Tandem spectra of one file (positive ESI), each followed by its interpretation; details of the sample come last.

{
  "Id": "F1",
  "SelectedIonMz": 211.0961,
  "ions": [[81.067,6],[99.045,7,"C5H7O2+ (C6H8O2 lost)"],[105.034,45,"C7H5O+ (C4H10O3 lost)"],[105.094,7],[106.040,6],[107.050,7,"C7H7O+ (C4H8O3 lost)"],[110.039,7],[123.047,6],[125.060,7,"C7H9O2+ (C4H6O2 lost)"],[130.088,8],[134.059,7],[135.041,9],[135.117,8],[135.985,6],[137.059,7,"C8H9O2+ (C3H6O2 lost)"],[146.992,8],[147.050,11],[149.060,100,"C9H9O2+ (C2H6O2 lost)"],[150.035,8],[150.065,15],[151.039,8,"C8H7O3+ (C3H8O lost)"],[153.028,7],[154.095,8],[161.045,8],[167.071,11,"C9H11O3+ (C2H4O lost)"],[169.120,8],[170.965,9],[175.006,8],[189.010,6],[191.907,7],[193.115,6],[194.042,6],[195.063,12],[197.045,6],[202.106,8],[209.067,8]]
}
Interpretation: Tentative composition C11H15O4+. Estimated probability 0.54. tR 1.3 min.
Candidates for C11H14O4 [M+H]+, with the chance of each: 2-(2-Hydroxyethoxy)ethyl benzoate, O=C(OCCOCCO)c1ccccc1, p=18%; none of these, p=82%

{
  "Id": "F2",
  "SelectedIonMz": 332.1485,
  "ions": [[85.099,8],[105.032,11,"C7H5O+"],[149.060,100,"C9H9O2+ (C9H13NO3 lost)"],[149.138,3],[150.064,29],[155.141,8],[167.011,6],[174.107,5],[181.046,7],[184.951,5],[187.041,9],[199.056,6],[207.965,5],[211.061,4,"C10H11O5+ (C8H11N lost)"],[215.022,2],[219.094,5],[222.047,7],[223.034,7],[228.991,5],[231.035,6],[234.902,3],[235.859,10],[239.073,7],[247.048,6],[247.996,6],[249.065,8],[261.102,7],[273.042,3],[289.106,5,"C16H17O5+ (C2H5N lost)"],[309.025,7],[310.926,5],[314.117,6],[314.875,4],[315.143,7],[318.136,4,"C17H20NO5+ (CH2 lost)"],[328.136,6]]
}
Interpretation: Composition C18H22NO5+; not identified further. A better scan would help confirm this. Estimated probability 0.91. tR 1.5 min.

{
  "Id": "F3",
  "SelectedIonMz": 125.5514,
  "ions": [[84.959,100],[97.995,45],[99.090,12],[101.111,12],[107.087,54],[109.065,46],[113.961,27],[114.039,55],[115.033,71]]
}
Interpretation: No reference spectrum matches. No formula scored well. tR 1.3 min.

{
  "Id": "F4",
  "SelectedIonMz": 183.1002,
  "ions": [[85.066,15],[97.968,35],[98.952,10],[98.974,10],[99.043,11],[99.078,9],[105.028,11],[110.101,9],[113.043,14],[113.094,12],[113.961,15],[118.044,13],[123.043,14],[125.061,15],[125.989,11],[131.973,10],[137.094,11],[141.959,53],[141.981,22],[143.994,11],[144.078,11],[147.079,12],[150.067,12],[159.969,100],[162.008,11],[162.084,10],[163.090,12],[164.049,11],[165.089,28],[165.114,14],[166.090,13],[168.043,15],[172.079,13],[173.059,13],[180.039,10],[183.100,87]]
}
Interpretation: Tentative composition C10H15O3+. May be an in-source fragment. Some main peaks are unassigned, so the spectrum may be mixed. tR 1.2 min.

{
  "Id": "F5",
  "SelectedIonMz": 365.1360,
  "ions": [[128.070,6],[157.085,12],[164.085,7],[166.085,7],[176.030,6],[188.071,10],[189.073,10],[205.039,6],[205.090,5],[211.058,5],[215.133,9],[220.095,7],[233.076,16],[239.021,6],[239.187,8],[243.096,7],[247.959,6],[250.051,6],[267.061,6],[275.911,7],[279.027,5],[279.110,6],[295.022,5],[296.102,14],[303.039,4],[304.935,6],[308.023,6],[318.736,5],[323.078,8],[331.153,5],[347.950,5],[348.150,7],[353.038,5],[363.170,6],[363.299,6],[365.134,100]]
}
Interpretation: Tentative composition C20H22NaO5+. Another ion of the same compound would help confirm this. tR 1.4 min.

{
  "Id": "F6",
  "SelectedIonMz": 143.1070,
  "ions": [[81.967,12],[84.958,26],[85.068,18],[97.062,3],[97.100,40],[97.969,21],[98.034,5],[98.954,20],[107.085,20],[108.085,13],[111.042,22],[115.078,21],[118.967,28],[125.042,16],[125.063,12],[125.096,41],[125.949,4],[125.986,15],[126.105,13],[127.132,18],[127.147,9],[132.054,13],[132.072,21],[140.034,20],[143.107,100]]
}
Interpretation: Composition C8H15O2+; not identified further. Some main peaks are unassigned, so the spectrum may be mixed. tR 1.2 min.

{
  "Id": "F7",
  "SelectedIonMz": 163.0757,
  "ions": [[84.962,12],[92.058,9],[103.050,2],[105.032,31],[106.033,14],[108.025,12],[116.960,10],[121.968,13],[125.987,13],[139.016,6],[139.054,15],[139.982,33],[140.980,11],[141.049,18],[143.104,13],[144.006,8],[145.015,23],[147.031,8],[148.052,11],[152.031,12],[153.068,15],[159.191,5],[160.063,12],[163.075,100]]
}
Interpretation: Tentative composition C10H11O2+. Some main peaks are unassigned, so the spectrum may be mixed. tR 1.4 min.

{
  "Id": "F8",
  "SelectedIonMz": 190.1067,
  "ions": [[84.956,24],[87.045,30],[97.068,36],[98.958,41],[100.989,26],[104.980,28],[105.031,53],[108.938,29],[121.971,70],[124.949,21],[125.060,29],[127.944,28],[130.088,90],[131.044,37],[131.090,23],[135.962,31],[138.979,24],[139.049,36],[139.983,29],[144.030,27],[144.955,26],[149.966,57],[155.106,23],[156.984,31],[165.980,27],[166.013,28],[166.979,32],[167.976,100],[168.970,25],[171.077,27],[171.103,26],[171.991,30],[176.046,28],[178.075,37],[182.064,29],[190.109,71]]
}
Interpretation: Tentative composition C8H16NO4+. A better scan would help confirm this. Some main peaks are unassigned, so the spectrum may be mixed. tR 1.4 min.

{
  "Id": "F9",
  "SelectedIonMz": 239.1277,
  "ions": [[91.055,15,"C7H7+ (C6H12O4 lost)"],[95.086,5,"C7H11+ (C6H8O4 lost)"],[99.081,6,"C6H11O+ (C7H8O3 lost)"],[105.034,31,"C7H5O+ (C6H14O3 lost)"],[106.040,9],[107.083,7],[109.112,5],[117.092,12,"C6H13O2+ (C7H6O2 lost)"],[123.043,7],[127.985,8],[128.073,7],[133.085,8,"C6H13O3+ (C7H6O lost)"],[136.039,6],[143.108,7,"C8H15O2+ (C5H4O2 lost)"],[155.079,5],[162.004,8],[163.076,100,"C10H11O2+ (C3H8O2 lost)"],[164.080,18],[181.089,6],[182.082,6],[183.082,4],[189.023,7],[194.036,6],[194.974,6],[195.096,5],[204.058,7],[208.964,9],[211.110,6],[215.008,7],[216.041,6],[216.234,4],[219.948,6],[223.004,7],[225.123,4],[228.059,8]]
}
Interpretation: C13H19O4+; most likely C13H18O4 as [M+H]+. No structure assigned. Class: Benzene and substituted derivatives. Estimated probability 0.83. tR 1.4 min.
Candidates for C13H18O4 [M+H]+, with the chance of each: 1-(2-hydroxypropoxy)propan-2-yl benzoate, CC(O)COCC(C)OC(=O)c1ccccc1, p=38%; 1-(1-hydroxypropan-2-yloxy)propan-2-yl benzoate, CC(CO)OCC(C)OC(=O)c1ccccc1, p=8%; none of these, p=54%

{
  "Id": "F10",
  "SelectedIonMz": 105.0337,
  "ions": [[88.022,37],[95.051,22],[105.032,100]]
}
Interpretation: Tentative composition C7H5O+. A better scan would help confirm this. tR 1.6 min.

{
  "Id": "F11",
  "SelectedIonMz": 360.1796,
  "ions": [[105.034,16,"C7H5O+"],[105.068,6],[107.072,6],[124.920,9],[125.100,7],[157.051,11,"C7H9O4+"],[163.076,100,"C10H11O2+ (C10H15NO3 lost)"],[164.081,9],[191.038,7],[191.063,10],[197.114,7],[198.045,6],[199.040,6,"C12H7O3+ (C8H19NO2 lost)"],[203.984,6],[213.042,7],[217.071,8],[228.964,7],[232.100,11],[239.110,6],[241.057,6],[245.062,6],[249.049,8],[250.083,6],[255.037,7],[257.092,6],[263.075,6],[265.992,6],[277.071,7],[282.074,7],[303.160,8,"C18H23O4+ (C2H3NO lost)"],[304.120,9,"C16H18NO5+ (C4H8 lost)"],[313.201,6],[333.122,7],[342.111,9],[343.146,6],[345.163,8]]
}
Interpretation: Composition C20H26NO5+; not identified further. A better scan would help confirm this. Estimated probability 0.92. tR 1.5 min.

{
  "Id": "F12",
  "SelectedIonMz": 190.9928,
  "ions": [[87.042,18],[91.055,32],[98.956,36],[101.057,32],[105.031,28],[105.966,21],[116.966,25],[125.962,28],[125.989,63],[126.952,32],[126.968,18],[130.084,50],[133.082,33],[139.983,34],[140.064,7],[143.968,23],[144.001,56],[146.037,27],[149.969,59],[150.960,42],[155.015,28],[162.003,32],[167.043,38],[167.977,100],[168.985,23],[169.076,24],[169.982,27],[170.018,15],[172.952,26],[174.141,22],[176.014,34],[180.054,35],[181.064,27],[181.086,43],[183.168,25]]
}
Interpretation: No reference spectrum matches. No formula scored well. Neutral losses: HCl to 155.015. tR 1.2 min.

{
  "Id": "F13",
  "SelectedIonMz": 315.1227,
  "ions": [[97.101,5,"C7H13+"],[105.034,13,"C7H5O+"],[118.051,3],[121.999,3],[149.060,100,"C9H9O2+ (C9H10O3 lost)"],[150.064,16],[151.065,7],[151.148,3],[157.082,14],[158.084,4],[172.957,4],[183.095,3],[184.027,3],[194.039,4],[211.024,3],[215.057,4],[225.094,5],[243.139,3],[244.197,3],[246.920,3],[250.136,4],[254.980,3],[255.120,4],[259.085,3],[260.075,3],[263.140,3],[274.107,4],[281.004,3],[283.984,3],[292.076,4],[297.037,3],[297.119,4],[299.169,4],[300.963,4],[301.701,4],[312.737,5]]
}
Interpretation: Tentative composition C18H19O5+. Estimated probability 0.54. tR 1.4 min.
Candidates for C18H18O5 [M+H]+, with the chance of each: Diethylene glycol dibenzoate, O=C(OCCOCCOC(=O)c1ccccc1)c1ccccc1, p=38%; none of these, p=62%

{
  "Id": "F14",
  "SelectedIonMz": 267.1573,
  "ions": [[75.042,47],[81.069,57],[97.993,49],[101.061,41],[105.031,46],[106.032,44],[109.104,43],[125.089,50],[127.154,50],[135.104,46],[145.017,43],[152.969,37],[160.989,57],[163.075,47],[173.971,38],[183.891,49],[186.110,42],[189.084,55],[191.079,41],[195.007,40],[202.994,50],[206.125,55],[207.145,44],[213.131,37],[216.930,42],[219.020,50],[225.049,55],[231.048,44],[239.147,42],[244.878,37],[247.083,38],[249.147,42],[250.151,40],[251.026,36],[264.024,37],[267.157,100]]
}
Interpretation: Tentative composition C15H23O4+. The call may need more than this one scan. Some main peaks are unassigned, so the spectrum may be mixed. tR 1.3 min.

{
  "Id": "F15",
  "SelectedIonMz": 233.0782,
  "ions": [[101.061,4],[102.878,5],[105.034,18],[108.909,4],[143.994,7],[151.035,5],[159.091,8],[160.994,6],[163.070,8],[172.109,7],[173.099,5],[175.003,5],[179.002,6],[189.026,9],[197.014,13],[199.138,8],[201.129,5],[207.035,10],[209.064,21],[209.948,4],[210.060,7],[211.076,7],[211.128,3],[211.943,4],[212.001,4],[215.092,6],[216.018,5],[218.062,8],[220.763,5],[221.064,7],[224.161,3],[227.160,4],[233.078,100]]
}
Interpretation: Tentative composition C11H14NaO4+. Another ion of the same compound would help confirm this. tR 1.4 min.

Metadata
Sample origin: Homo sapiens
Instrument: maXis (Bruker Daltonics maXis series)
Preparation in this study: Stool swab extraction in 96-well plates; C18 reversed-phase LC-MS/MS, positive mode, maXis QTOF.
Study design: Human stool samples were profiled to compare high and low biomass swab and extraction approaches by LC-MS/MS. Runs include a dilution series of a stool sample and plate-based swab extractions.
Material: human stool
Data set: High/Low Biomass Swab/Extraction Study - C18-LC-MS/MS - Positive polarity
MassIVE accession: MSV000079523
